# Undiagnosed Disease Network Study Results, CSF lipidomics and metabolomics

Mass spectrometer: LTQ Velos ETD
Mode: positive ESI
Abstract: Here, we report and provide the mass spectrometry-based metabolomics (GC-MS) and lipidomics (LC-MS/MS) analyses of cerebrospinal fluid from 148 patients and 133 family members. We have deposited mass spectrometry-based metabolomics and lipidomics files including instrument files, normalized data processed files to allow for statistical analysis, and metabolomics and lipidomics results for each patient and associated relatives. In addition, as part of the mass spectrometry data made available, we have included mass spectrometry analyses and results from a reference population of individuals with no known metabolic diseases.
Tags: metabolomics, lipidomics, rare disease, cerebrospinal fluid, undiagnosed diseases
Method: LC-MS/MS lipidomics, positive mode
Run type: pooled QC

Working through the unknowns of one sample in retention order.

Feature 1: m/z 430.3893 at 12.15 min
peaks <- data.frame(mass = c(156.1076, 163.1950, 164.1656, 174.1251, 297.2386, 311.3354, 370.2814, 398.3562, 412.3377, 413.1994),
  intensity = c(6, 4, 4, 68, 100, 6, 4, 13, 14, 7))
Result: The ion is C25H52NO4+. This scan alone may not settle the call.

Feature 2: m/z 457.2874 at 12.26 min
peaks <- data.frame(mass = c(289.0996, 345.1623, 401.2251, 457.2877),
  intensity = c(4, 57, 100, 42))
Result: Ion C28H42O3P+, likely [M+H]+ of C28H41O3P; structure open.
Candidates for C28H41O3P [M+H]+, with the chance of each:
CC(C)(C)c1cc(C(C)(C)C)c2op(O)oc3c(C(C)(C)C)cc(C(C)(C)C)cc3c2c1 0.27
other 0.73
Peaks:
289.0996 C16H18O3P+
345.1623 C20H26O3P+
401.2251 C24H34O3P+ (loss of C4H8)
457.2877 precursor

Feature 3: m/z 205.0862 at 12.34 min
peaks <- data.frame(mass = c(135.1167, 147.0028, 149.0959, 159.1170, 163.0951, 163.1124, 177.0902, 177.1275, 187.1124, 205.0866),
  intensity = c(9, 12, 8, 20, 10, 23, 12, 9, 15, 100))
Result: Best ion formula, uncertain: C12H13O3+. This scan alone may not settle the call.

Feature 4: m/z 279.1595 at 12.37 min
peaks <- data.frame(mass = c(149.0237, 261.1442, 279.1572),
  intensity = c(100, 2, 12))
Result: [M+H]+ of C16H22O4; a weak lead is Dibutyl phthalate, CCCCOC(=O)c1ccccc1C(=O)OCCCC or something close to it. Class: Benzene and substituted derivatives.
Candidates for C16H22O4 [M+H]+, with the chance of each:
Dibutyl phthalate, CCCCOC(=O)c1ccccc1C(=O)OCCCC 0.34
Octyl hydrogen phthalate, CCCCCCCCOC(=O)c1ccccc1C(=O)O 0.05
Diisobutyl phthalate, CC(C)COC(=O)c1ccccc1C(=O)OCC(C)C 0.05
other 0.56
Peaks:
149.0237 C8H5O3+
279.1572 precursor

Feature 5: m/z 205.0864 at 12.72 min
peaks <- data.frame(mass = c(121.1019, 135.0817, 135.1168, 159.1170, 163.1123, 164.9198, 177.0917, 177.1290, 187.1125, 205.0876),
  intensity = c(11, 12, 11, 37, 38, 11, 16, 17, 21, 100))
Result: Best ion formula, uncertain: C12H13O3+. This scan alone may not settle the call.

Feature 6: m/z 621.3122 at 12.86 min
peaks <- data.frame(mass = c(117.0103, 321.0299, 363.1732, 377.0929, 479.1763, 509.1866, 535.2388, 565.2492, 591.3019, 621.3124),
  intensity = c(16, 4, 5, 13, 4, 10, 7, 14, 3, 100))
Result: Ion C33H51O7P2+, likely [M+H]+ of C33H50O7P2; structure open. This scan alone may not settle the call.
Candidates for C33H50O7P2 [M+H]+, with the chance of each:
CC(C)(C)c1ccc(OP2OCC3(CO2)COP(=O)(Oc2ccc(C(C)(C)C)cc2C(C)(C)C)OC3)c(C(C)(C)C)c1 0.26
CC(C)(C)c1ccc(OP2(=O)OCC3(CO2)COP(=O)(c2ccc(C(C)(C)C)cc2C(C)(C)C)OC3)c(C(C)(C)C)c1 (in silico) 0.03
other 0.71
Peaks:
321.0299 C11H15O7P2+
363.1732 C20H28O4P+
377.0929 C15H23O7P2+
479.1763 C24H33O6P2+
509.1866 C25H35O7P2+
535.2388 C28H41O6P2+ (loss of C5H10O)
565.2492 C29H43O7P2+ (loss of C4H8)
591.3019 C32H49O6P2+ (loss of CH2O)
621.3124 precursor

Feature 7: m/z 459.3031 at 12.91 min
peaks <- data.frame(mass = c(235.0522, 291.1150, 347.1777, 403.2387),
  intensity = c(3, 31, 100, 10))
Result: Best ion formula, uncertain: C28H44O3P+. Class: Benzene and substituted derivatives.
Candidates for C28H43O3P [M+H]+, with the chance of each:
bis(2,4-ditert-butylphenyl) hydrogen phosphite, CC(C)(C)c1ccc(OP(O)Oc2ccc(C(C)(C)C)cc2C(C)(C)C)c(C(C)(C)C)c1 0.45
other 0.55
Peaks:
291.1150 C16H20O3P+
347.1777 C20H28O3P+

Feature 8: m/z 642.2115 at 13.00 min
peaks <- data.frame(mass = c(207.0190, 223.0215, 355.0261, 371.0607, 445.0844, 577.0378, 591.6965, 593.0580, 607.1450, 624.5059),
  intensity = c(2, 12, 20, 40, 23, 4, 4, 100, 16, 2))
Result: Likely siloxane background ion. This scan alone may not settle the call.

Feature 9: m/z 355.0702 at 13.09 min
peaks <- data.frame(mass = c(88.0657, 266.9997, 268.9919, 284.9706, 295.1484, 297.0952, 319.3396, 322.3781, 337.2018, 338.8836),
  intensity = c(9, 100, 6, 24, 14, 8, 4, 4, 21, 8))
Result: Likely siloxane background ion. This scan alone may not settle the call.

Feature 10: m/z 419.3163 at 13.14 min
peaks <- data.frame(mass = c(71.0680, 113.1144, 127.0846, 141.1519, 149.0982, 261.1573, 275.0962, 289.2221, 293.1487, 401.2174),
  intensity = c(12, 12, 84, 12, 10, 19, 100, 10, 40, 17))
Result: Best ion formula, uncertain: C26H43O4+. This scan alone may not settle the call. Much of the strong signal is not assigned to this ion.

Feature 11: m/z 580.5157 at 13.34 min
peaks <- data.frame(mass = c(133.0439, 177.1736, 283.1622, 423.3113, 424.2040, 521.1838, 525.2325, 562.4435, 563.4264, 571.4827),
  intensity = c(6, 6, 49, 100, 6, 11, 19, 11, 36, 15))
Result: Best ion formula, uncertain: C32H70NO7+. This scan alone may not settle the call. Much of the strong signal is not assigned to this ion.

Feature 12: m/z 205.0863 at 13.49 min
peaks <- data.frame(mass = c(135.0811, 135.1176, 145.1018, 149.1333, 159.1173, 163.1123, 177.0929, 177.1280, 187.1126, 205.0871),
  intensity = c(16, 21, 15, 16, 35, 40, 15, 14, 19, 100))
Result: Best ion formula, uncertain: C12H13O3+. This scan alone may not settle the call.

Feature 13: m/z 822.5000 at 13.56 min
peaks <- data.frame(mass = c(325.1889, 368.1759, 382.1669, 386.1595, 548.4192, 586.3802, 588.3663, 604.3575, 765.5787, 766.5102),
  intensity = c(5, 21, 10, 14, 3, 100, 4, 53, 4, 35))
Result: Best ion formula, uncertain: C48H69N3NaO7+. This scan alone may not settle the call.
Peaks:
325.1889 C18H26N2NaO2+
368.1759 C24H22N3O+
382.1669 C22H24NO5+
386.1595 C21H24NO6+
586.3802 C40H51NaO2+•

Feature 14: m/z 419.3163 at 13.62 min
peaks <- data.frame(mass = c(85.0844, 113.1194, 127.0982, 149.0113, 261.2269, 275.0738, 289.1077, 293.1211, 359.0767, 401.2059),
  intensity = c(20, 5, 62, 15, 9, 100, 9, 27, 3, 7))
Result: Best ion formula, uncertain: C26H43O4+. This scan alone may not settle the call. Much of the strong signal is not assigned to this ion.

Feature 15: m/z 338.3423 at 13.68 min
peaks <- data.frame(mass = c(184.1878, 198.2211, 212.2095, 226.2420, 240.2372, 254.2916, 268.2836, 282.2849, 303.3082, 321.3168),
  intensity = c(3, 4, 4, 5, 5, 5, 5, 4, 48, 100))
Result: Best ion formula, uncertain: C22H44NO+.
Peaks:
321.3168 C22H41O+ (loss of NH3)

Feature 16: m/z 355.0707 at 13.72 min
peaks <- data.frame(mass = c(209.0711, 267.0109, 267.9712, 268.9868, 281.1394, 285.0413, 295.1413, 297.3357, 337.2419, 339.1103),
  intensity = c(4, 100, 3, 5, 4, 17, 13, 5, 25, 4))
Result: Likely siloxane background ion. This scan alone may not settle the call.

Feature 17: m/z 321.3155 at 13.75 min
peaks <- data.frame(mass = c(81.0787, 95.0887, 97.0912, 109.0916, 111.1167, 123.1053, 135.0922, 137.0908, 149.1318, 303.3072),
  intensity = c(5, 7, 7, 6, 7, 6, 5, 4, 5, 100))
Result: The ion is C22H41O+. This scan alone may not settle the call.

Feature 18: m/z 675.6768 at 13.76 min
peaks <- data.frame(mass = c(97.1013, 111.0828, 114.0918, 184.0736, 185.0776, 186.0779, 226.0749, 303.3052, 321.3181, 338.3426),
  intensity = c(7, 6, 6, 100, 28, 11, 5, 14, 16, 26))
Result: Fragments with one fitting formula: 114.0918 C6H12NO+, 97.1013 C7H13+. Formula: undetermined. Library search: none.

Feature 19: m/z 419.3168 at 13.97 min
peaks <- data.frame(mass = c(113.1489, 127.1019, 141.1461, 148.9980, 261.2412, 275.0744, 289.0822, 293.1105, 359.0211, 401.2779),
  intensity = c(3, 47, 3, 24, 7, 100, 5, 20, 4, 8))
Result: Best ion formula, uncertain: C26H43O4+. This scan alone may not settle the call. Much of the strong signal is not assigned to this ion.

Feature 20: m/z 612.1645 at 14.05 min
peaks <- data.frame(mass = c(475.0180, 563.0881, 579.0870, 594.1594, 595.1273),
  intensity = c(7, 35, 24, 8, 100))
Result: Likely siloxane background ion. This scan alone may not settle the call.

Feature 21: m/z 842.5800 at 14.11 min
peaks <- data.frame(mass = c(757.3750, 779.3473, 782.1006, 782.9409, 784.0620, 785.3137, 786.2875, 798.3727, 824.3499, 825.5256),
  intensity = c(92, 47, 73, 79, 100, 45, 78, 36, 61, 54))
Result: Best ion formula, uncertain: C50H76N5O6+. Another ion of the same compound would help confirm this.

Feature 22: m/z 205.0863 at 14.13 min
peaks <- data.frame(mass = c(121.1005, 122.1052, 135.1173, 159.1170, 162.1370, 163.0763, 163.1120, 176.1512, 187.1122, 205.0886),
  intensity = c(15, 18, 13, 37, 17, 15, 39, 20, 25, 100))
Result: Best ion formula, uncertain: C12H13O3+. This scan alone may not settle the call.

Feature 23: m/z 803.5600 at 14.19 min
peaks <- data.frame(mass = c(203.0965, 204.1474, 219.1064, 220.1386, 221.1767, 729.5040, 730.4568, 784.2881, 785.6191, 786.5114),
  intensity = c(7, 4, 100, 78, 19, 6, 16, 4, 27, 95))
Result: Best ion formula, uncertain: C48H73N4O6+. What was isolated is the M+2 isotope of that ion.

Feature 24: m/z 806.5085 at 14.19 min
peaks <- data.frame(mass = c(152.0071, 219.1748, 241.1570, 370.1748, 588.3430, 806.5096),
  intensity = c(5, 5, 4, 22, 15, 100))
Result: [M+Na]+ of C48H69N3O6; a weak lead is CC(C)Cc1cc(Cn2c(=O)n(Cc3cc(CC(C)C)c(O)c(C(C)(C)C)c3)c(=O)n(Cc3cc(CC(C)C)c(O)c(C(C)(C)C)c3)c2=O)cc(C(C)(C)C)c1O or something close to it. Class: Benzene and substituted derivatives.
Candidates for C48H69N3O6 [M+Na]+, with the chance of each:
Irganox 3114, CC(C)(C)c1cc(Cn2c(=O)n(Cc3cc(C(C)(C)C)c(O)c(C(C)(C)C)c3)c(=O)n(Cc3cc(C(C)(C)C)c(O)c(C(C)(C)C)c3)c2=O)cc(C(C)(C)C)c1O 0.30
CC(C)Cc1cc(Cn2c(=O)n(Cc3cc(CC(C)C)c(O)c(C(C)(C)C)c3)c(=O)n(Cc3cc(CC(C)C)c(O)c(C(C)(C)C)c3)c2=O)cc(C(C)(C)C)c1O 0.03
other 0.67
Peaks:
152.0071 C3H3N3NaO3+
219.1748 C15H23O+
241.1570 C15H22NaO+
370.1748 C18H25N3NaO4+
806.5096 precursor

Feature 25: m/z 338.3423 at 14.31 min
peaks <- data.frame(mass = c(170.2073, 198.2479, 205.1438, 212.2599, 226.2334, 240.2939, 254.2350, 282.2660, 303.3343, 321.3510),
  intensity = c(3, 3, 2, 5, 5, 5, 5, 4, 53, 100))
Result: Best ion formula, uncertain: C22H44NO+. This scan alone may not settle the call.

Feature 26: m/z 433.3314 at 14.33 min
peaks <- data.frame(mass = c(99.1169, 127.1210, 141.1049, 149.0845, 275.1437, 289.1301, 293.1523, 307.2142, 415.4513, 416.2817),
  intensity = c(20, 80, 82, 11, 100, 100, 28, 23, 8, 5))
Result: Best ion formula, uncertain: C27H45O4+. This scan alone may not settle the call. Much of the strong signal is not assigned to this ion.

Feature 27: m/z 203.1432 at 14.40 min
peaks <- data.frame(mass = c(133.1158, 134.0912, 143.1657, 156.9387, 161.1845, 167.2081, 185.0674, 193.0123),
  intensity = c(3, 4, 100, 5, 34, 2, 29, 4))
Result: Best ion formula, uncertain: C14H19O+. This scan alone may not settle the call. Much of the strong signal is not assigned to this ion.

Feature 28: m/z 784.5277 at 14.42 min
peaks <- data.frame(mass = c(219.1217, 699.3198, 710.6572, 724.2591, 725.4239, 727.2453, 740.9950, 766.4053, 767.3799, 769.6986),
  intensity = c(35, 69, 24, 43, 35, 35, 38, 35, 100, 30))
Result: Best ion formula, uncertain: C48H70N3O6+. Another ion of the same compound would help confirm this. Much of the strong signal is not assigned to this ion.

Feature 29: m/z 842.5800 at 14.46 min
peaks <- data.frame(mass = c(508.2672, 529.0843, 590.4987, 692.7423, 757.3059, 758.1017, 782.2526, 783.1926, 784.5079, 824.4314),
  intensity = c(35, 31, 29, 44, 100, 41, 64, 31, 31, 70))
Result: Best ion formula, uncertain: C50H76N5O6+. Another ion of the same compound would help confirm this. Much of the strong signal is not assigned to this ion.

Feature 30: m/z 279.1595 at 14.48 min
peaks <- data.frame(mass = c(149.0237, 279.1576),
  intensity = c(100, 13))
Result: Ion C16H23O4+, likely [M+H]+ of C16H22O4; structure open. Class: Benzene and substituted derivatives.
Candidates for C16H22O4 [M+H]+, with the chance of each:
Diisobutyl phthalate, CC(C)COC(=O)c1ccccc1C(=O)OCC(C)C 0.09
Dibutyl phthalate, CCCCOC(=O)c1ccccc1C(=O)OCCCC 0.08
Octyl hydrogen phthalate, CCCCCCCCOC(=O)c1ccccc1C(=O)O 0.07
other 0.76
Peaks:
149.0237 C8H5O3+
279.1576 precursor
